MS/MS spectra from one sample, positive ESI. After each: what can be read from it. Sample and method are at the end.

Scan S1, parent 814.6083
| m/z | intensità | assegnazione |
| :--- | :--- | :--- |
| 100.111 | 52 | C6H14N+ |
| 101.114 | 3 |  |
| 114.090 | 2 |  |
| 142.086 | 5 | C7H12NO2+ |
| 156.101 | 2 |  |
| 185.164 | 5 | C10H21N2O+ |
| 196.133 | 8 | C11H18NO2+ |
| 199.180 | 5 | C11H23N2O+ |
| 210.149 | 19 | C12H20NO2+ |
| 211.152 | 3 |  |
| 213.160 | 10 | C11H21N2O2+ |
| 224.164 | 4 |  |
| 227.175 | 12 | C12H23N2O2+ |
| 241.191 | 5 |  |
| 326.244 | 11 |  |
| 327.247 | 2 |  |
| 340.259 | 100 |  |
| 341.262 | 18 |  |
| 354.275 | 37 |  |
| 355.278 | 8 |  |
| 453.343 | 34 |  |
| 454.346 | 9 |  |
| 467.358 | 33 |  |
| 468.362 | 9 |  |
| 580.443 | 18 |  |
| 581.445 | 6 |  |
| 693.526 | 5 |  |
Call: Ion formula probably C45H80N7O6+. Estimated probability 0.54. Eluted at 539 s.

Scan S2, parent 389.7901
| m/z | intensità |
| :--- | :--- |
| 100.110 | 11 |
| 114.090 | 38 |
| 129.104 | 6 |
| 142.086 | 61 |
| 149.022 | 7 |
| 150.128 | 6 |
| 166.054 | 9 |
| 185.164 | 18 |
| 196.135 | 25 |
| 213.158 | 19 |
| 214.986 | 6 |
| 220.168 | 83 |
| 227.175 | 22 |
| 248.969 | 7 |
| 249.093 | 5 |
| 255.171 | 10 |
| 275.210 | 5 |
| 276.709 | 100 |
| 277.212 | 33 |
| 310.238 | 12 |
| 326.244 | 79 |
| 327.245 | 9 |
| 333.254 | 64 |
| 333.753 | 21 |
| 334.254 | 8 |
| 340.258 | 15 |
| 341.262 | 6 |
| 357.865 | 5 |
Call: Fragments with one fitting formula: 150.128 C10H16N+, 100.110 C6H14N+. No confident formula. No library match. Eluted at 542 s.

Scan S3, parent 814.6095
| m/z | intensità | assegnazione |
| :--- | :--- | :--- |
| 100.111 | 4 | C6H14N+ |
| 114.090 | 3 |  |
| 142.085 | 10 | C7H12NO2+ |
| 156.101 | 3 |  |
| 185.164 | 7 | C10H21N2O+ |
| 196.133 | 23 | C11H18NO2+ |
| 197.137 | 3 |  |
| 199.180 | 6 | C11H23N2O+ |
| 210.149 | 16 | C12H20NO2+ |
| 213.159 | 15 | C11H21N2O2+ |
| 224.165 | 3 |  |
| 227.176 | 15 |  |
| 228.178 | 3 |  |
| 326.243 | 100 |  |
| 327.246 | 17 |  |
| 340.259 | 94 |  |
| 341.263 | 19 |  |
| 342.264 | 3 |  |
| 354.274 | 3 |  |
| 439.327 | 43 |  |
| 440.330 | 10 |  |
| 453.343 | 47 |  |
| 454.347 | 12 |  |
| 467.359 | 2 |  |
| 566.427 | 27 |  |
| 567.430 | 9 |  |
| 693.524 | 8 |  |
| 694.530 | 4 |  |
Call: Ion formula probably C45H80N7O6+. Estimated probability 0.51. Eluted at 549 s.

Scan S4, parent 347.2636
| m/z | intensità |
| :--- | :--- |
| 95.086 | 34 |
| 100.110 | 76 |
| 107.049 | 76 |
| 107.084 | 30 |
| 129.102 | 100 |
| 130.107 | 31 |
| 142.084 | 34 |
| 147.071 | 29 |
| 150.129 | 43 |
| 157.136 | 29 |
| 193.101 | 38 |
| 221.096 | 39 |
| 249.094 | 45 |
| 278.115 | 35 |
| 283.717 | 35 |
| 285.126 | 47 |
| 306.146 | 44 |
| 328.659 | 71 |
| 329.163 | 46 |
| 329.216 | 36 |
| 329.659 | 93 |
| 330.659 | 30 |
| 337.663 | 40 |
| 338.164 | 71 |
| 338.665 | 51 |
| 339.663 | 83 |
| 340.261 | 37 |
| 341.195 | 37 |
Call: Fragments with one fitting formula: 100.110 C6H14N+, 95.086 C7H11+. No confident formula. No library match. Eluted at 550 s.

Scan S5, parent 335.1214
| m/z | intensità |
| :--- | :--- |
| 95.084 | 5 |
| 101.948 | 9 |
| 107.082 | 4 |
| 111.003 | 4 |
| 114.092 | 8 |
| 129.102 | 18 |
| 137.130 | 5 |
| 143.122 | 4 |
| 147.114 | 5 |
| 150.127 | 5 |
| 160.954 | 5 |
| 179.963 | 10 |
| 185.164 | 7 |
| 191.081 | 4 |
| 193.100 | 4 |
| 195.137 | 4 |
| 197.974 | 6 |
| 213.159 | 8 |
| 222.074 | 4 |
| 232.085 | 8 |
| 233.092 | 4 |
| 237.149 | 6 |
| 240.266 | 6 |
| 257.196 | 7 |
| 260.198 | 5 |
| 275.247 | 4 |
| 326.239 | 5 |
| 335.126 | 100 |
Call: Ion formula probably C16H19N2O6+. This scan alone may not settle the call. Eluted at 561 s.

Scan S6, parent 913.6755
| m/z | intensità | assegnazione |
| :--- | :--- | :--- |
| 142.086 | 4 |  |
| 185.164 | 5 | C10H21N2O+ |
| 196.133 | 15 | C11H18NO2+ |
| 210.149 | 4 |  |
| 213.160 | 12 | C11H21N2O2+ |
| 227.175 | 4 |  |
| 326.243 | 100 |  |
| 327.247 | 17 |  |
| 328.250 | 2 |  |
| 340.259 | 12 |  |
| 341.263 | 2 |  |
| 439.327 | 43 |  |
| 440.330 | 11 |  |
| 453.343 | 6 |  |
| 552.411 | 19 |  |
| 553.414 | 6 |  |
| 566.426 | 3 |  |
| 679.510 | 7 |  |
| 680.512 | 3 |  |
| 792.591 | 2 |  |
Call: C50H89N8O7+; most likely C50H88N8O7 as [M+H]+. No structure assigned. This scan alone may not settle the call. Estimated probability 0.72. Eluted at 561 s.
Chance of each structure for C50H88N8O7 [M+H]+: CC(C)C(NC(=O)C(C(C)C)N(C)C)C(=O)N(C)C(C(=O)N(C)C(C(=O)N(C)C(C(=O)N(C)C(C(=O)N(C)C(C(=O)NCCc1ccccc1)C(C)C)C(C)C)C(C)C)C(C)C)C(C)C (in silico) 10%; CNC(CC(C)C)C(=O)N(C)C(C(=O)NC(C(=O)N(C)C(C(=O)N(C)C(C(=O)N(C)C(C(=O)N(C)C(C(=O)NCCc1ccccc1)C(C)C)C(C)C)C(C)C)C(C)C)C(C)C)C(C)C 5%; other 85%

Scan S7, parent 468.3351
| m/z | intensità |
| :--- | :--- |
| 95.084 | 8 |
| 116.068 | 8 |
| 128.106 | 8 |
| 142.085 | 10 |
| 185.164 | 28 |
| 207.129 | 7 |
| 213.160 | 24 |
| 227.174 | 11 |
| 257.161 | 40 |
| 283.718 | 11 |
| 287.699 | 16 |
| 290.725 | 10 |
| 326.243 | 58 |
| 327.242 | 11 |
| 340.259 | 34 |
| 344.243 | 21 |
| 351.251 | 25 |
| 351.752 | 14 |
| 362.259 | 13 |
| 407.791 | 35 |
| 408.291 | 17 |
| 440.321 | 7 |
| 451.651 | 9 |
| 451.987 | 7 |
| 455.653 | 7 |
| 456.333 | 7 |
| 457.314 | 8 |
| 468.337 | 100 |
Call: Fragments with one fitting formula: 116.068 C5H10NO2+. No confident formula. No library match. Eluted at 563 s.

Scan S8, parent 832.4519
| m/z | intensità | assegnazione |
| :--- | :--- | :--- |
| 130.064 | 19 | C9H8N+ |
| 159.092 | 100 | C10H11N2+ |
| 160.095 | 12 |  |
| 173.128 | 9 | C8H17N2O2+ |
| 174.091 | 12 | C11H12NO+ |
| 187.087 | 8 | C11H11N2O+ |
| 201.123 | 17 | C9H17N2O3+ |
| 202.086 | 11 |  |
| 213.160 | 7 | C11H21N2O2+ |
| 245.186 | 54 |  |
| 270.124 | 20 |  |
| 288.134 | 9 |  |
| 314.207 | 12 |  |
| 360.169 | 12 |  |
| 369.193 | 12 |  |
| 388.165 | 45 |  |
| 389.169 | 12 |  |
| 445.301 | 19 |  |
| 446.264 | 9 |  |
| 471.202 | 22 |  |
| 489.213 | 29 |  |
| 490.215 | 9 |  |
| 570.269 | 11 |  |
| 588.281 | 19 |  |
| 589.285 | 7 |  |
| 631.380 | 10 |  |
| 814.443 | 7 | C44H60N7O8+ |
| 832.455 | 15 | C44H62N7O9+ precursor |
Call: Ion formula probably C44H62N7O9+. Estimated probability 0.59. Eluted at 565 s.

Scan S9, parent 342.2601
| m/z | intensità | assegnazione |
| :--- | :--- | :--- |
| 95.084 | 63 | C7H11+ |
| 96.087 | 15 |  |
| 105.068 | 13 | C8H9+ |
| 109.100 | 35 | C8H13+ |
| 112.007 | 15 |  |
| 118.080 | 10 |  |
| 119.085 | 14 | C9H11+ |
| 128.105 | 19 | C7H14NO+ |
| 129.104 | 19 |  |
| 131.000 | 21 |  |
| 132.101 | 100 | C6H14NO2+ |
| 134.955 | 14 |  |
| 135.116 | 10 | C10H15+ |
| 157.039 | 13 |  |
| 190.091 | 11 |  |
| 192.092 | 16 |  |
| 200.015 | 10 |  |
| 203.086 | 10 |  |
| 220.087 | 42 |  |
| 231.076 | 11 |  |
| 235.112 | 13 |  |
| 240.232 | 14 | C15H30NO+ |
| 258.182 | 10 | C17H24NO+ |
| 278.245 | 19 | C18H32NO+ |
| 279.245 | 10 |  |
| 282.275 | 19 |  |
| 326.244 | 16 |  |
| 340.287 | 11 |  |
Call: Ion formula probably C19H36NO4+. Estimated probability 0.60. Eluted at 592 s.

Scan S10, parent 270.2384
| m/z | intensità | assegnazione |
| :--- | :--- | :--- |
| 95.084 | 100 | C7H11+ |
| 96.089 | 9 |  |
| 97.100 | 15 | C7H13+ |
| 100.075 | 7 | C5H10NO+ |
| 109.100 | 22 | C8H13+ |
| 111.116 | 6 | C8H15+ |
| 123.115 | 8 | C9H15+ |
| 137.133 | 5 | C10H17+ |
| 210.222 | 61 | C14H28N+ |
| 211.224 | 7 |  |
| 228.233 | 4 |  |
| 252.233 | 8 | C16H30NO+ |
Call: Ion formula probably C16H32NO2+. This scan alone may not settle the call. Estimated probability 0.58. Eluted at 595 s.

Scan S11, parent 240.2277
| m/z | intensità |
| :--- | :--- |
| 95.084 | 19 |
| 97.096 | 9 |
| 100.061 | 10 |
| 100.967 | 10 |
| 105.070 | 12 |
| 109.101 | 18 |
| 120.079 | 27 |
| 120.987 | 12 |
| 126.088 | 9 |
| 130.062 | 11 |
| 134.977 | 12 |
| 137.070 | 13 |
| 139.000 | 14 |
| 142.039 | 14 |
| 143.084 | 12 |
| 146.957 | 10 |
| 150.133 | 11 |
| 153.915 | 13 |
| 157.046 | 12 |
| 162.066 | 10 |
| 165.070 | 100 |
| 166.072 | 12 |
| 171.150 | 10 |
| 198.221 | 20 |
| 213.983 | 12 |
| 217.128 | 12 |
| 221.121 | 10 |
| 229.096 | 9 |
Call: Ion formula probably C15H30NO+. This scan alone may not settle the call. Some main peaks are unassigned, so the spectrum may be mixed. Eluted at 597 s.

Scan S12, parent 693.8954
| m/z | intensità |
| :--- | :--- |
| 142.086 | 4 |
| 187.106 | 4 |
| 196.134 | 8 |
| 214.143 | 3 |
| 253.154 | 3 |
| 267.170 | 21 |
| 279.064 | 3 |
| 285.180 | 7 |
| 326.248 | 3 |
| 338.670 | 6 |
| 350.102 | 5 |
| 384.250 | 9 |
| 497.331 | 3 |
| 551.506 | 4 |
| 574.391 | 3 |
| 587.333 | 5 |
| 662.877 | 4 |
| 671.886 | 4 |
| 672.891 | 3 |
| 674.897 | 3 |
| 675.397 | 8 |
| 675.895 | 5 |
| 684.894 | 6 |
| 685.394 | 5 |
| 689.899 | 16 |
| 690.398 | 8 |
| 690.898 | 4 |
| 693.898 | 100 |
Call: No confident formula. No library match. Eluted at 601 s.

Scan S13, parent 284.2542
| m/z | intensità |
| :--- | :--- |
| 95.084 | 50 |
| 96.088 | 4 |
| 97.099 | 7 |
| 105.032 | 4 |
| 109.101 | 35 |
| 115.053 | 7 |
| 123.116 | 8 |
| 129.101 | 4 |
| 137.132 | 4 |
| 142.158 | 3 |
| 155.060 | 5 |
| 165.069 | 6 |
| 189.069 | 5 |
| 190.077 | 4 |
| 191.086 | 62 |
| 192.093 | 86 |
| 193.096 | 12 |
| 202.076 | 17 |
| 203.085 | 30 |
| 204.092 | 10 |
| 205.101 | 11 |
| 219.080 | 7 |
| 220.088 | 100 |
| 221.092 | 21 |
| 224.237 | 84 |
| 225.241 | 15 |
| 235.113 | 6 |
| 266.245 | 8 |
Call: Ion formula C17H34NO2+; adduct and structure open. This scan alone may not settle the call. Some main peaks are unassigned, so the spectrum may be mixed. Eluted at 623 s.

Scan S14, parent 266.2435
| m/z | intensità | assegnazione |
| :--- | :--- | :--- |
| 95.084 | 100 | C7H11+ |
| 96.089 | 6 |  |
| 97.100 | 8 | C7H13+ |
| 98.094 | 4 |  |
| 98.984 | 3 |  |
| 104.051 | 2 |  |
| 105.043 | 3 |  |
| 109.100 | 46 | C8H13+ |
| 111.116 | 3 |  |
| 114.127 | 2 |  |
| 115.053 | 4 |  |
| 123.117 | 14 | C9H15+ |
| 127.955 | 2 |  |
| 129.107 | 3 |  |
| 131.082 | 2 |  |
| 142.161 | 2 |  |
| 151.149 | 4 |  |
| 153.958 | 2 |  |
| 154.157 | 4 |  |
| 156.174 | 5 | C10H22N+ |
| 191.087 | 5 |  |
| 192.095 | 7 |  |
| 202.074 | 4 |  |
| 207.208 | 3 |  |
| 224.237 | 33 | C15H30N+ |
| 225.240 | 4 |  |
| 226.004 | 2 |  |
| 266.247 | 10 | C17H32NO+ precursor |
Call: Ion formula probably C17H32NO+. This scan alone may not settle the call. Estimated probability 0.79. Eluted at 633 s.

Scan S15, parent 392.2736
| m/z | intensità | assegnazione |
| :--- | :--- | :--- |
| 95.084 | 1 |  |
| 97.100 | 1 | C7H13+ |
| 123.117 | 1 | C9H15+ |
| 129.111 | 1 |  |
| 132.101 | 2 | C6H14NO2+ |
| 149.022 | 1 |  |
| 154.084 | 3 |  |
| 170.047 | 1 |  |
| 175.032 | 1 |  |
| 188.059 | 1 |  |
| 192.092 | 1 |  |
| 196.092 | 1 | C8H15NNaO3+ |
| 220.089 | 1 |  |
| 220.167 | 1 |  |
| 221.104 | 1 |  |
| 260.194 | 1 |  |
| 265.776 | 1 |  |
| 279.193 | 16 |  |
| 280.196 | 3 |  |
| 281.198 | 1 |  |
| 366.238 | 1 |  |
| 384.244 | 1 |  |
| 389.241 | 1 |  |
| 392.277 | 100 | C21H39NNaO4+ precursor |
Call: C21H39NNaO4+; most likely C21H39NO4 as [M+Na]+. No structure assigned. Likely class: Carboxylic acids and derivatives. This ion alone may not settle the call. Estimated probability 0.75. Eluted at 642 s.

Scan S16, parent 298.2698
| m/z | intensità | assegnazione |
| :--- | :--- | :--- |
| 95.084 | 62 | C7H11+ |
| 96.088 | 5 |  |
| 97.100 | 11 | C7H13+ |
| 109.100 | 32 | C8H13+ |
| 110.104 | 3 |  |
| 111.115 | 3 |  |
| 123.116 | 11 | C9H15+ |
| 137.132 | 2 |  |
| 142.158 | 2 |  |
| 238.253 | 100 | C16H32N+ |
| 239.256 | 17 |  |
| 256.264 | 2 |  |
| 280.263 | 10 | C18H34NO+ |
| 281.267 | 2 |  |
Call: C18H36NO2+; most likely C18H35NO2 as [M+H]+. No structure assigned. Estimated probability 0.73. Eluted at 647 s.
Chance of each structure for C18H35NO2 [M+H]+: CC(=O)NCCCCCCCC=CCCCCCCCO (in silico) 12%; C=CCCCCCCCCCCCC(O)C(C)NC(C)=O (in silico) 3%; other 85%

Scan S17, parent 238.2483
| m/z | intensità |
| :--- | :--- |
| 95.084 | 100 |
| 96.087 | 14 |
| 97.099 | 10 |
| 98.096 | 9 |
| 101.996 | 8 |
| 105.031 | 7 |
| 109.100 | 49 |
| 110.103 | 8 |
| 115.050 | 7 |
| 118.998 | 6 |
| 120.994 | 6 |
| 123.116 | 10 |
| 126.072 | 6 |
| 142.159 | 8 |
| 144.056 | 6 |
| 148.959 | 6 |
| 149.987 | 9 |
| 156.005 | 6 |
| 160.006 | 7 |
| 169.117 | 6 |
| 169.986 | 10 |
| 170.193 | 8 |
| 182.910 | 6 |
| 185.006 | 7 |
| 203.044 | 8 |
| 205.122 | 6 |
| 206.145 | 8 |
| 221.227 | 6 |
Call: No confident formula. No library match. Eluted at 649 s.

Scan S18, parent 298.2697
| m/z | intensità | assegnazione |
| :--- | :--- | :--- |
| 95.084 | 51 | C7H11+ |
| 96.088 | 3 |  |
| 97.100 | 11 | C7H13+ |
| 109.100 | 29 | C8H13+ |
| 110.104 | 3 |  |
| 111.116 | 2 |  |
| 123.116 | 10 | C9H15+ |
| 137.131 | 2 |  |
| 238.253 | 100 | C16H32N+ |
| 239.256 | 17 |  |
| 280.263 | 11 | C18H34NO+ |
| 281.267 | 2 |  |
Call: C18H36NO2+; most likely C18H35NO2 as [M+H]+. No structure assigned. Estimated probability 0.73. Eluted at 650 s.
Chance of each structure for C18H35NO2 [M+H]+: CC(=O)NCCCCCCCC=CCCCCCCCO (in silico) 12%; C=CCCCCCCCCCCCC(O)C(C)NC(C)=O (in silico) 3%; other 85%

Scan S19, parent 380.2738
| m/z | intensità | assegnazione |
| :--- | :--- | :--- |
| 95.084 | 1 |  |
| 97.101 | 1 |  |
| 101.001 | 1 |  |
| 108.076 | 1 | C5H11NNa+ |
| 132.100 | 1 | C6H14NO2+ |
| 133.100 | 1 |  |
| 140.039 | 1 |  |
| 142.050 | 1 |  |
| 154.085 | 2 |  |
| 170.050 | 1 |  |
| 196.093 | 1 |  |
| 212.064 | 1 |  |
| 267.194 | 18 |  |
| 268.197 | 2 |  |
| 301.138 | 1 |  |
| 303.100 | 1 |  |
| 354.236 | 1 |  |
| 372.237 | 1 |  |
| 378.233 | 1 |  |
| 380.277 | 100 | C20H39NNaO4+ precursor |
Call: [M+Na]+ of C20H39NO4; a weak lead is 3-hydroxytetradecanoyl leucine, CCCCCCCCCCCC(O)CC(=O)NC(CC(C)C)C(=O)O or something close to it. Estimated probability 0.53. Eluted at 655 s.
Chance of each structure for C20H39NO4 [M+Na]+: 3-hydroxytetradecanoyl leucine, CCCCCCCCCCCC(O)CC(=O)NC(CC(C)C)C(=O)O 32%; other 68%

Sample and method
Sample origin: Photorhabdus or Xenorhabdus
Instrument: impact
Study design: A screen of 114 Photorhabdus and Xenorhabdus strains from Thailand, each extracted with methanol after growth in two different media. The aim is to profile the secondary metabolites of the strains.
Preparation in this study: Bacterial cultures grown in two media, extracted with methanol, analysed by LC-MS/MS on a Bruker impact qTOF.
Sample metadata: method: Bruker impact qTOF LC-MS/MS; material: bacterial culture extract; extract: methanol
Data set: PhotoXeno Thai screen
